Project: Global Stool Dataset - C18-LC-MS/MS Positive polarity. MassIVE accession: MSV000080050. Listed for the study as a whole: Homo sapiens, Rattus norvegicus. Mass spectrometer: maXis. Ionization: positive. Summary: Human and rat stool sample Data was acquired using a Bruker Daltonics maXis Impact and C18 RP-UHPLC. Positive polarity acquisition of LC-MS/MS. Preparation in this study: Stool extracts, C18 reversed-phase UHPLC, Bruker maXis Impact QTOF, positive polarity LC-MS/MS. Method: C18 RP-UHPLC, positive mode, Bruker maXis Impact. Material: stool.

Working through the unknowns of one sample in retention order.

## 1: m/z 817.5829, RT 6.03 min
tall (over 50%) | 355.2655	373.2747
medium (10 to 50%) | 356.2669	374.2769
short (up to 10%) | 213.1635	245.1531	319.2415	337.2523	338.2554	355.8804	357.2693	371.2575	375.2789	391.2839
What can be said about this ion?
Ion formula C48H81O10+; adduct and structure open.

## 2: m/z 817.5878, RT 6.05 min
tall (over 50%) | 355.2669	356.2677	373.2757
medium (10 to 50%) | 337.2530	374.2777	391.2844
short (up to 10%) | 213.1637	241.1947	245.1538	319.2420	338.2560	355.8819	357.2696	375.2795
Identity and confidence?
Ion formula C48H81O10+; adduct and structure open.

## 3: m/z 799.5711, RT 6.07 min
tall (over 50%) | 355.2626 [C24H35O2+]	373.2729 [C24H37O3+]
medium (10 to 50%) | 356.2661	374.2753
short (up to 10%) | 207.1392	227.1798	241.1969	317.2079	337.2513 [C24H33O+]	338.2539	353.2291	357.2710	391.2826	591.3085
Best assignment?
Tentative composition C48H79O9+. Another ion of the same compound would help confirm this.

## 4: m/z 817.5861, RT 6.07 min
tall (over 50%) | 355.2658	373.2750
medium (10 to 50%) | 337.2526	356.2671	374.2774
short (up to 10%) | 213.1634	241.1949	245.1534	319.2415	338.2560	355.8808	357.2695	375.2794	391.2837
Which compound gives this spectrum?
Ion formula C48H81O10+; adduct and structure open.

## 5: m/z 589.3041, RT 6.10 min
tall (over 50%) | 464.2187	465.2247 [C28H33O6+ (loss of C5H8N4)]
medium (10 to 50%) | 346.1911 [C22H24N3O+]	348.2066 [C22H26N3O+]	392.1970	406.2122 [C24H28N3O3+ (loss of C9H13NO3)]	421.2356	466.2310	589.3024 [C33H41N4O6+ precursor]
short (up to 10%) | 333.1832 [C23H25O2+]	343.1649 [C19H23N2O4+]	405.2035	447.2149 [C28H31O5+ (loss of C5H10N4O)]	467.2355
What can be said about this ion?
Ion C33H41N4O6+, likely [M+H]+ of C33H40N4O6; structure open. Class: Tetrapyrroles and derivatives.
Chance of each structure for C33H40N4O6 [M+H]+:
CC=C1C(=CC2=NC(=Cc3[nH]c(CC4NC(=O)C(CC)=C4C)c(C)c3CCC(=O)O)C(CCC(=O)O)=C2C)NC(=O)C1C (in silico) 0.13
something else 0.87

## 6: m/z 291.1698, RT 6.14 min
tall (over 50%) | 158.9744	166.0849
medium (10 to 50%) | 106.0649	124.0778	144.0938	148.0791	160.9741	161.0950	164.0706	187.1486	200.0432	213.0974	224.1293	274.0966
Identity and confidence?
Ion C16H23N2O3+, likely [M+H]+ of C16H22N2O3; structure open. Some main peaks are unassigned, so the spectrum may be mixed.

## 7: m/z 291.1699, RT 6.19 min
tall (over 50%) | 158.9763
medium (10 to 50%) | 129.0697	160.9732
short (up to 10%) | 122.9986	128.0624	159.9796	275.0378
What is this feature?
Tentative composition C16H23N2O3+. This scan alone may not settle the call. Some main peaks are unassigned, so the spectrum may be mixed.

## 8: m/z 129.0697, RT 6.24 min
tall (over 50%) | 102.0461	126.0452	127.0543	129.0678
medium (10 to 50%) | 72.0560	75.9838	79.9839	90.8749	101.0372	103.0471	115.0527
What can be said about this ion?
Ion formula C10H9+; adduct and structure open.

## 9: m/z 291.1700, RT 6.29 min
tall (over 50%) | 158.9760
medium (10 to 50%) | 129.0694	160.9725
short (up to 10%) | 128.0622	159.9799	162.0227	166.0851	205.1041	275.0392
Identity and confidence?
Tentative composition C16H23N2O3+. This scan alone may not settle the call. Some main peaks are unassigned, so the spectrum may be mixed.

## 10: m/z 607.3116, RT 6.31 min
tall (over 50%) | 166.0861 [C9H12NO2+]
medium (10 to 50%) | 148.0754 [C9H10NO+]	167.0898	180.1021 [C10H14NO2+]	273.1591 [C16H21N2O2+]	275.0376	291.1694 [C16H23N2O3+]	301.1535 [C17H21N2O3+]	346.1534 [C21H20N3O2+]	347.1592 [C18H23N2O5+]	359.1597 [C19H23N2O5+]	411.1995 [C22H27N4O4+ (loss of C11H16O3)]	482.2247 [C26H32N3O6+ (loss of C7H11NO)]
short (up to 10%) | 277.0342
What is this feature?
Ion C33H43N4O7+, likely [M+H]+ of C33H42N4O7; structure open. Class: Tetrapyrroles and derivatives.

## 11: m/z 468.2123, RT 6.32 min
tall (over 50%) | 408.1915 [C23H26N3O4+ (loss of C2H4O2)]	468.2114 [C25H30N3O6+ precursor]
medium (10 to 50%) | 243.1488 [C15H19N2O+]	271.1071 [C15H15N2O3+ (loss of C10H15NO3)]	287.1384 [C16H19N2O3+ (loss of C9H11NO3)]	288.1455 [C16H20N2O3+•]	299.1407	331.1289 [C17H19N2O5+ (loss of C8H11NO)]	343.1275 [C18H19N2O5+ (loss of C7H11NO)]	344.1479 [C19H22NO5+ (loss of C6H8N2O)]	355.2629	390.1813 [C23H24N3O3+ (loss of C2H6O3)]	391.1626 [C23H23N2O4+ (loss of C2H7NO2)]	409.1923
Best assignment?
Tentative composition C25H30N3O6+.

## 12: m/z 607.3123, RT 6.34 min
tall (over 50%) | 166.0857 [C9H12NO2+]
medium (10 to 50%) | 148.0753 [C9H10NO+]	167.0889	273.1582 [C16H21N2O2+]	291.1693 [C16H23N2O3+]
short (up to 10%) | 149.0789	180.1013 [C10H14NO2+]	274.1619	292.1730	357.1452	359.1584 [C19H23N2O5+]	411.1985	464.2170	482.2260 [C26H32N3O6+ (loss of C7H11NO)]
Which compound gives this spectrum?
Ion C33H43N4O7+, likely [M+H]+ of C33H42N4O7; structure open. Class: Tetrapyrroles and derivatives.

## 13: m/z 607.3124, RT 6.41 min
tall (over 50%) | 166.0864 [C9H12NO2+]
medium (10 to 50%) | 148.0756 [C9H10NO+]	167.0889	273.1589 [C16H21N2O2+]	291.1702 [C16H23N2O3+]
short (up to 10%) | 149.0791	180.1018	274.1621	292.1726	301.1533	357.1430 [C19H21N2O5+]	359.1592	482.2273 [C26H32N3O6+ (loss of C7H11NO)]	483.2325
Annotation?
Ion C33H43N4O7+, likely [M+H]+ of C33H42N4O7; structure open. Class: Tetrapyrroles and derivatives.

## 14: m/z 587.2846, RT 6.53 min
tall (over 50%) | 343.1641 [C19H23N2O4+]
medium (10 to 50%) | 180.1006 [C10H14NO2+]	466.2306 [C26H32N3O5+ (loss of C7H7NO)]
short (up to 10%) | 124.0766	158.1117	166.0860 [C9H12NO2+]	208.0954 [C11H14NO3+]	271.1417 [C16H19N2O2+]	301.1492 [C12H21N4O5+]	344.1716	421.2321 [C22H33N2O6+ (loss of C11H6N2)]	464.2205 [C31H30NO3+ (loss of C2H9N3O3)]	465.2250	467.2402
Identity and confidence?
Ion C33H39N4O6+, likely [M+H]+ of C33H38N4O6; structure open.
Chance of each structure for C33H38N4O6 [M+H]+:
C=CC1=C(C)C(Cc2[nH]c(C=c3[nH]c(=CC4=NC(=O)C(C)C4=CC)c(C)c3CCC(=O)O)c(CCC(=O)O)c2C)NC1=O 0.15
Phycourobilin, C=CC1=C(C)C(CC2=NC(=Cc3[nH]c(CC4NC(=O)C(C)=C4C=C)c(C)c3CCC(=O)O)C(CCC(=O)O)=C2C)NC1=O 0.12
something else 0.73

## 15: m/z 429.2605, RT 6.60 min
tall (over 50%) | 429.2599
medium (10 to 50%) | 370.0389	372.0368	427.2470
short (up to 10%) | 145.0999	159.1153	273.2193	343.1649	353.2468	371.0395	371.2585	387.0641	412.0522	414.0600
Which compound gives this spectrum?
Tentative composition C24H38NaO5+.

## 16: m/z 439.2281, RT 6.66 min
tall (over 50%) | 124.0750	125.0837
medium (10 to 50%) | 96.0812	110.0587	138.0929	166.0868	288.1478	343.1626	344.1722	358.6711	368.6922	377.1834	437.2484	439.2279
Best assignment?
Small ions: 166.0868 C9H12NO2+, 96.0812 C6H10N+.

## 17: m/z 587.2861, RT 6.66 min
tall (over 50%) | 343.1643 [C19H23N2O4+]
medium (10 to 50%) | 180.1017 [C10H14NO2+]	464.2143 [C26H30N3O5+ (loss of C7H9NO)]	466.2328 [C26H32N3O5+ (loss of C7H7NO)]	467.2354
short (up to 10%) | 164.0686	166.0855 [C9H12NO2+]	300.1440 [C14H22NO6+]	301.1559	303.1708 [C17H23N2O3+]	348.2077	350.1189 [C24H16NO2+]	465.2286	585.2778
Which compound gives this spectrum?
Ion C33H39N4O6+, likely [M+H]+ of C33H38N4O6; structure open. Class: Tetrapyrroles and derivatives.
Chance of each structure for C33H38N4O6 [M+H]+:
C=CC1=C(C)C(Cc2[nH]c(C=C3N=C(CC4NC(=O)C(C)=C4C=C)C(C)=C3CCC(=O)O)c(CCC(=O)O)c2C)NC1=O (in silico) 0.18
something else 0.82

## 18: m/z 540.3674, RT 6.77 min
tall (over 50%) | 120.0800 [C8H10N+]	166.0864 [C9H12NO2+]	540.3678 [C33H50NO5+ precursor]
medium (10 to 50%) | 121.1028	133.1015 [C10H13+]	143.0872	148.1204	149.1285	161.1361	162.1152	167.1012	175.1462	343.1653	357.2793 [C24H37O2+ (loss of C9H13NO3)]
Identity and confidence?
[M+H]+ of C33H49NO5; a weak lead is Phenylalanine conjugated chenodeoxycholic acid, CC(CCC(=O)NC(Cc1ccccc1)C(=O)O)C1CCC2C3C(O)CC4CC(O)CCC4(C)C3CCC12C or something close to it. Class: Steroids and steroid derivatives.
Chance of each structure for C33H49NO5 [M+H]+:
Phenylalanine conjugated chenodeoxycholic acid, CC(CCC(=O)NC(Cc1ccccc1)C(=O)O)C1CCC2C3C(O)CC4CC(O)CCC4(C)C3CCC12C 0.19
Phe-DCA, CC(CCC(=O)NC(Cc1ccccc1)C(=O)O)C1CCC2C3CCC4CC(O)CCC4(C)C3CC(O)C12C 0.04
CC(CCC(=O)O)C1CCC2C3C(O)CC4CC(NC(Cc5ccccc5)C(=O)O)CCC4(C)C3CCC12C 0.03
something else 0.74

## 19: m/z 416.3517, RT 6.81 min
tall (over 50%) | 416.3504 [C27H46NO2+ precursor]
medium (10 to 50%) | 161.1318 [C12H17+]	255.2100 [C19H27+ (loss of C8H19NO2)]	273.2203 [C19H29O+ (loss of C8H17NO)]	398.3395 [C27H44NO+ (loss of H2O)]
short (up to 10%) | 119.0893	145.0997 [C11H13+]	147.1156 [C11H15+]	159.1153 [C12H15+]	170.0966 [C12H12N+]	216.1054	343.1658	383.2949	399.3393
Which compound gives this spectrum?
Tentatively Tomatidine, CC1CCC2(NC1)OC1CC3C4CCC5CC(O)CCC5(C)C4CCC3(C)C1C2C (C27H45NO2, [M+H]+). Class: Steroids and steroid derivatives.
Chance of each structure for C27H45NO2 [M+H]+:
Tomatidine, CC1CCC2(NC1)OC1CC3C4CCC5CC(O)CCC5(C)C4CCC3(C)C1C2C 0.56
C=C(CN)CCC1OC2CC3C4CCC5CC(O)CCC5(C)C4CCC3(C)C2C1C 0.06
CC1=C(CCC(C)CN)OC2CC3C4CCC5CC(O)CCC5(C)C4CCC3(C)C12 0.04
something else 0.34

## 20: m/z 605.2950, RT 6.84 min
tall (over 50%) | 166.0861 [C9H12NO2+]	289.1523 [C16H21N2O3+]
medium (10 to 50%) | 148.0744 [C9H10NO+]	192.0999	194.1155	229.1355	271.1426 [C16H19N2O2+]	273.1205 [C12H19NO6+•]	273.1587 [C16H21N2O2+]	290.1598 [C13H24NO6+]	317.1837 [C18H25N2O3+]	468.2122	479.1795 [C26H27N2O7+ (loss of C7H14N2)]	480.1892
Which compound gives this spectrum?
Tentative composition C33H41N4O7+. Class: Tetrapyrroles and derivatives. This scan alone may not settle the call.

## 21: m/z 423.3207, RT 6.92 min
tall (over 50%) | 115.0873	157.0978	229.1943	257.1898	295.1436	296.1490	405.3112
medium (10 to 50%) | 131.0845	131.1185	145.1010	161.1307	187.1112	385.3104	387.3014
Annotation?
Neutral losses: H2O to 405.3112. Small ions: 145.1010 C11H13+, 131.1185 C6H15N2O+, 131.0845 C10H11+, 115.0873 C5H11N2O+.

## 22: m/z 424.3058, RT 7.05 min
tall (over 50%) | 371.2577 [C24H35O3+ (loss of 2 H2O + NH3)]
medium (10 to 50%) | 211.1459	299.1385	335.2364 [C24H31O+ (loss of H11NO4)]	353.2462 [C24H33O2+ (loss of H9NO3)]	372.2603
short (up to 10%) | 157.1021	227.1395	245.1523	259.1680	301.2133	354.2510	355.2611	373.2620
What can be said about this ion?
Tentative composition C24H42NO5+. This scan alone may not settle the call.

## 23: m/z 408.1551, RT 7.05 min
tall (over 50%) | 263.0804 [C16H11N2O2+ (loss of C6H11NO3)]
medium (10 to 50%) | 264.0840	281.0916 [C16H13N2O3+ (loss of C6H9NO2)]	291.0747 [C17H11N2O3+ (loss of C5H11NO2)]	309.0867 [C17H13N2O4+ (loss of C5H9NO)]
short (up to 10%) | 108.0846	180.0822	206.0840	257.0411	292.0760	310.0940	355.2596	362.1478 [C21H20N3O3+ (loss of CH2O2)]	408.1595
What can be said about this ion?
Ion C22H22N3O5+, likely [M+H]+ of C22H21N3O5; structure open.
Chance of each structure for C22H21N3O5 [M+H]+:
CC(C)C(NC(=O)c1cc2c([nH]c3ccccc32)c(-c2ccc(CO)o2)n1)C(=O)O (in silico) 0.21
something else 0.79

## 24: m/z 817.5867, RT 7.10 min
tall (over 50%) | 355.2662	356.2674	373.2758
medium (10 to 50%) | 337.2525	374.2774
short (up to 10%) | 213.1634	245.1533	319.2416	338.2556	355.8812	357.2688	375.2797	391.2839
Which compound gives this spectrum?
Ion formula C48H81O10+; adduct and structure open.

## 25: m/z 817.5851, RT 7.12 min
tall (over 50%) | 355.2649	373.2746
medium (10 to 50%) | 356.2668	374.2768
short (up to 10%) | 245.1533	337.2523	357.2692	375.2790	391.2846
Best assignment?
Ion formula C48H81O10+; adduct and structure open.

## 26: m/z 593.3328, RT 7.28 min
tall (over 50%) | 180.1019 [C10H14NO2+]
medium (10 to 50%) | 181.1040	303.1701 [C17H23N2O3+]	343.1646 [C19H23N2O4+]	344.1705 [C19H24N2O4+•]
short (up to 10%) | 124.0752 [C7H10NO+]	304.1728	468.2480 [C26H34N3O5+ (loss of C7H11NO)]	469.2503
Which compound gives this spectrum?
Tentatively Urobilinogen, CCC1=C(C)C(Cc2[nH]c(Cc3[nH]c(CC4NC(=O)C(C)=C4CC)c(C)c3CCC(=O)O)c(CCC(=O)O)c2C)NC1=O (C33H44N4O6, [M+H]+). Class: Tetrapyrroles and derivatives.
Chance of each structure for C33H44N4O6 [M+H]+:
Urobilinogen, CCC1=C(C)C(Cc2[nH]c(Cc3[nH]c(CC4NC(=O)C(C)=C4CC)c(C)c3CCC(=O)O)c(CCC(=O)O)c2C)NC1=O 0.69
CCC1=C(C)C(Cc2[nH]c(Cc3[nH]c(CC4NC(=O)C(CC)=C4C)c(C)c3CCC(=O)O)c(CCC(=O)O)c2C)NC1=O 0.06
something else 0.25

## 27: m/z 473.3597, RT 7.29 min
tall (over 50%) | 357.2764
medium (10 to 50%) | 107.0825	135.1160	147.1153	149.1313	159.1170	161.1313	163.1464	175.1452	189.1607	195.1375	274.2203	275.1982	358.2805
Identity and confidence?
Small ions: 161.1313 C12H17+, 159.1170 C12H15+, 135.1160 C10H15+. Tentative formulas, best first: C28H50NaO4+ (score 0.15, explains 89%).

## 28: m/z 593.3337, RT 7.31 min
tall (over 50%) | 180.1022 [C10H14NO2+]	303.1705 [C17H23N2O3+]
medium (10 to 50%) | 181.1049	343.1648 [C19H23N2O4+]	344.1709 [C19H24N2O4+•]
short (up to 10%) | 124.0759 [C7H10NO+]	164.0708	304.1732	468.2492	469.2528
Identity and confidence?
Tentatively Urobilinogen, CCC1=C(C)C(Cc2[nH]c(Cc3[nH]c(CC4NC(=O)C(C)=C4CC)c(C)c3CCC(=O)O)c(CCC(=O)O)c2C)NC1=O (C33H44N4O6, [M+H]+). Class: Tetrapyrroles and derivatives.
Chance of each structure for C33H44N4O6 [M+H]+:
Urobilinogen, CCC1=C(C)C(Cc2[nH]c(Cc3[nH]c(CC4NC(=O)C(C)=C4CC)c(C)c3CCC(=O)O)c(CCC(=O)O)c2C)NC1=O 0.69
CCC1=C(C)C(Cc2[nH]c(Cc3[nH]c(CC4NC(=O)C(CC)=C4C)c(C)c3CCC(=O)O)c(CCC(=O)O)c2C)NC1=O 0.06
something else 0.25

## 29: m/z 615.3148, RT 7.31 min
tall (over 50%) | 313.1518
medium (10 to 50%) | 146.0564	202.0834 [C10H13NNaO2+]	314.1546	325.1516	615.3148 [C33H44N4NaO6+ precursor]
short (up to 10%) | 180.0997 [C8H15NNaO2+]	190.0831 [C9H13NNaO2+]	203.0842	281.1631	315.1584	326.1561	367.1605	490.2294
Annotation?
Likely Urobilinogen, CCC1=C(C)C(Cc2[nH]c(Cc3[nH]c(CC4NC(=O)C(C)=C4CC)c(C)c3CCC(=O)O)c(CCC(=O)O)c2C)NC1=O (C33H44N4O6, [M+Na]+). Class: Tetrapyrroles and derivatives.
Chance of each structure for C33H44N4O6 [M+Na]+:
Urobilinogen, CCC1=C(C)C(Cc2[nH]c(Cc3[nH]c(CC4NC(=O)C(C)=C4CC)c(C)c3CCC(=O)O)c(CCC(=O)O)c2C)NC1=O 0.71
CCC1=C(C)C(Cc2[nH]c(Cc3[nH]c(CC4NC(=O)C(CC)=C4C)c(C)c3CCC(=O)O)c(CCC(=O)O)c2C)NC1=O 0.08
something else 0.21
